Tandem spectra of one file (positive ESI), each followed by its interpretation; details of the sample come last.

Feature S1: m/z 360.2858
57.071 74 C4H9+
74.097 770 C4H12N+
100.076 76 C5H10NO+
112.052 37
114.092 999 C6H12NO+
135.080 47
156.102 47 C8H14NO2+
269.185 82
287.196 138
300.135 42
Assignment: Ion C18H38N3O4+, likely [M+NH4]+ of C18H34N2O4; structure open. This scan alone may not settle the call. Retention 192 s.

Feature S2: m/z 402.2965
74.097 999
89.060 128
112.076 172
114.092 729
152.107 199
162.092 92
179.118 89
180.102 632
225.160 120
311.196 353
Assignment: By mass alone: 152.107 C9H14NO+, 114.092 C6H12NO+, 112.076 C6H10NO+, 89.060 C4H9O2+, 74.097 C4H12N+. Formula candidates: C20H40N3O5+, score 0.15. Retention 193 s.

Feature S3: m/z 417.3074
74.097 210 C4H12N+
96.081 54 C6H10N+
100.076 66 C5H10NO+
114.092 922 C6H12NO+
128.070 117 C6H10NO2+
209.136 60
228.159 999 C12H22NO3+ (C8H19N3O2 lost)
245.186 65
355.221 116
372.249 152
Assignment: Ion formula probably C20H41N4O5+. Another ion of the same compound would help confirm this. Retention 196 s.

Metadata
Source given for the study: environmental samples
Acquired on: Q Exactive
Preparation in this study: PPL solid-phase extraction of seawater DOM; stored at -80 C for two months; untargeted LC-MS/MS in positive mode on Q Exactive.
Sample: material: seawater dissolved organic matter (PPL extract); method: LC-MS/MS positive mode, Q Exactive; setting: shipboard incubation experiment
Project: LC-MS/MS based (pos mode) non-targeted Metabolomics from PPL solid-extracted DOM from EXPORTS ReRun
